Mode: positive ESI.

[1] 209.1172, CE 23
strong (>30%): 135.0804 [C9H11O+ (C3H6O2 lost)] 209.1171 [C12H17O3+ (precursor)]
weak (<5%): 149.0233
ID: Likely formula C12H16O3 ([M+H]+, ion C12H17O3+). Estimated probability 0.84. Eluted at 932 s.

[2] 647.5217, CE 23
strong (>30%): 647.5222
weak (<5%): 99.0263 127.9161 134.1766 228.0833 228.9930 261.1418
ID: Composition C38H72NaO6+; not identified further. This ion alone may not settle the call. Eluted at 932 s.

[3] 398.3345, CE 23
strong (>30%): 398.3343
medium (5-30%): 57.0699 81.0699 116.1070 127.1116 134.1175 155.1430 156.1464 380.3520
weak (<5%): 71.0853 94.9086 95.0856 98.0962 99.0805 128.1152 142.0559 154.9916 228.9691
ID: Composition C24H45O4+; not identified further. What was isolated is the M+1 isotope of that ion. Eluted at 933 s.

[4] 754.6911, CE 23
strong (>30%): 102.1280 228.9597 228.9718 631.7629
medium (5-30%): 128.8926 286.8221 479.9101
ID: Tentative composition C46H92NO6+. Some main peaks are unassigned, so the spectrum may be mixed. Eluted at 933 s.

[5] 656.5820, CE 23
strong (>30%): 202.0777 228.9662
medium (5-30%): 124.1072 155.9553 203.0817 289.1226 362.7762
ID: Tentative composition C39H78NO6+. Eluted at 934 s.

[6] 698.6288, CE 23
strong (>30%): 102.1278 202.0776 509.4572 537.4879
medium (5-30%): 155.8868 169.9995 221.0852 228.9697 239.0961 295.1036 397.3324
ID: Composition C42H84NO6+; not identified further. Eluted at 935 s.

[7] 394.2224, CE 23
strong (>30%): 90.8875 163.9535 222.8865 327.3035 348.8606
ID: Tentative composition C21H32NO6+. This scan alone may not settle the call. Eluted at 936 s.

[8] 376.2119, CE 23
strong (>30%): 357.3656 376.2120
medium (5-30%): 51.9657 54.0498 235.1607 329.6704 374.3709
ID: Tentative composition C21H30NO5+. This scan alone may not settle the call. Some main peaks are unassigned, so the spectrum may be mixed. Eluted at 937 s.

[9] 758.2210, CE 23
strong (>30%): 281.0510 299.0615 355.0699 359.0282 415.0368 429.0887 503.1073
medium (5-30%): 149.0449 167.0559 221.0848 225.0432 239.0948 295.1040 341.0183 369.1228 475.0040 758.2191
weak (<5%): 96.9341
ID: Unknown. Eluted at 937 s.

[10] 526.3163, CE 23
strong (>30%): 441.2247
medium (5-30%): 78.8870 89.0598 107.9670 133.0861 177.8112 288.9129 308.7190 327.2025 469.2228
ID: Not annotated. Eluted at 937 s.

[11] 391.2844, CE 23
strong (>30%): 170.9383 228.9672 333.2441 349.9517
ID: Tentative composition C24H39O4+. Some main peaks are unassigned, so the spectrum may be mixed. Eluted at 938 s.

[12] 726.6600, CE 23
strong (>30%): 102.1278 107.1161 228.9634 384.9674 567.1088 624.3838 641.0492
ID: Tentative composition C44H88NO6+. Eluted at 938 s.

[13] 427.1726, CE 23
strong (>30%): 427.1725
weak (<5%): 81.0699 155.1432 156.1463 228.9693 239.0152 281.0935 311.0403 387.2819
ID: Tentative composition C22H28NaO7+. This scan alone may not settle the call. Eluted at 938 s.

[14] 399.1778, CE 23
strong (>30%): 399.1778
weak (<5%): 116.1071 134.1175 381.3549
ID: Tentative composition C21H28NaO6+. This ion alone may not settle the call. Eluted at 939 s.

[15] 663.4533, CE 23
strong (>30%): 551.3278 [C34H48O4P+] 607.3903 [C38H56O4P+ (C4H8 lost)] 663.4521 [C42H64O4P+ (precursor)]
medium (5-30%): 380.3531 381.3563 495.2656 [C30H40O4P+]
weak (<5%): 186.2341 243.0954 311.9774 373.1301 552.3293 616.0861
ID: [M+H]+ of C42H63O4P, probably Tris(2,4-di-tert-butylphenyl)phosphate, CC(C)(C)c1ccc(OP(=O)(Oc2ccc(C(C)(C)C)cc2C(C)(C)C)Oc2ccc(C(C)(C)C)cc2C(C)(C)C)c(C(C)(C)C)c1. Class: Organic phosphoric acids and derivatives. Estimated probability 0.78. Eluted at 939 s.
Structure candidates for C42H63O4P [M+H]+, most likely first: Tris(2,4-di-tert-butylphenyl)phosphate, CC(C)(C)c1ccc(OP(=O)(Oc2ccc(C(C)(C)C)cc2C(C)(C)C)Oc2ccc(C(C)(C)C)cc2C(C)(C)C)c(C(C)(C)C)c1 (78%); none of these (22%)

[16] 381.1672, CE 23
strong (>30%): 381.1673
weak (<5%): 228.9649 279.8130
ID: Tentative composition C21H26NaO5+. This ion alone may not settle the call. Eluted at 939 s.

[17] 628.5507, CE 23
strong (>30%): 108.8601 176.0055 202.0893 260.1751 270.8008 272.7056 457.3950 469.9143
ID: Tentative composition C37H74NO6+. This scan alone may not settle the call. Some main peaks are unassigned, so the spectrum may be mixed. Eluted at 939 s.

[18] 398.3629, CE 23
strong (>30%): 116.1070 [C6H14NO+] 127.1119 [C8H15O+] 134.1176 [C6H16NO2+] 380.3526 [C24H46NO2+ (H2O lost)] 398.3633 [C24H48NO3+ (precursor)]
medium (5-30%): 57.0699 [C4H9+] 67.0542 [C5H7+] 71.0854 [C5H11+] 81.0698 [C6H9+] 82.0731 85.1013 [C6H13+] 95.0858 [C7H11+] 99.0804 [C6H11O+] 128.1150 134.1537 155.1429 [C10H19O+] 156.1465 323.2953 [C21H39O2+ (C3H9NO lost)]
ID: Tentatively the lipid FA 18:1 amide of diisopropanolamine (C24H47NO3, [M+H]+). Estimated probability 0.56. The spectrum may be mixed. Eluted at 939 s.

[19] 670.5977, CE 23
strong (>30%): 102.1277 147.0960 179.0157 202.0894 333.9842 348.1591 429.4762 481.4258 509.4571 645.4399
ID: Tentative composition C40H80NO6+. Eluted at 939 s.

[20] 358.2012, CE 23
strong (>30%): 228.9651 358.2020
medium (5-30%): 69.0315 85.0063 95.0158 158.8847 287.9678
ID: Composition C21H28NO4+; not identified further. This scan alone may not settle the call. Eluted at 940 s.

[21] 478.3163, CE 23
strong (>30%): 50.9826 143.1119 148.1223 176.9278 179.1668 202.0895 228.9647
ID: Tentative composition C27H44NO6+. This scan alone may not settle the call. Some main peaks are unassigned, so the spectrum may be mixed. Eluted at 940 s.

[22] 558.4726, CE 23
strong (>30%): 89.0597 94.0151 133.0862 145.0530 177.1118 228.9667 282.8505 318.2298 397.3317 [C24H45O4+] 437.3314 541.3943
ID: Tentative composition C32H64NO6+. This scan alone may not settle the call. Estimated probability 0.87. Eluted at 940 s.

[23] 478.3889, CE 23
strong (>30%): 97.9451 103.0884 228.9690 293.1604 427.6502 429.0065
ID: Tentative composition C29H52NO4+. Some main peaks are unassigned, so the spectrum may be mixed. Eluted at 942 s.

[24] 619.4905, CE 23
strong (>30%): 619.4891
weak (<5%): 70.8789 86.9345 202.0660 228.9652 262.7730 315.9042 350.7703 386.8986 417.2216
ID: Composition C36H68NaO6+; not identified further. This ion alone may not settle the call. Eluted at 943 s.

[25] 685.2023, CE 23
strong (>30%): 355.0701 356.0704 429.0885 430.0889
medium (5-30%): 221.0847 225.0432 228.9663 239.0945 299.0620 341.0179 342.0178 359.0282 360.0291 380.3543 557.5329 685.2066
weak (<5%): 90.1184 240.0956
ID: Likely siloxane background ion. Estimated probability 0.95. The spectrum may be mixed. Eluted at 943 s.

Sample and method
Sample origin: Homo sapiens
Instrument: Thermo Orbitrap Exploris 240
Time: 24 hours post infection
Strain: HFF-hTERT fibroblasts
Material: cultured fibroblast cells
Treatment: HCMV infection (TB40/E-GFP)
Study: Measuring PC synthesis via Land Cycle in HCMV infected fibroblasts using labeled LPC(17:0).
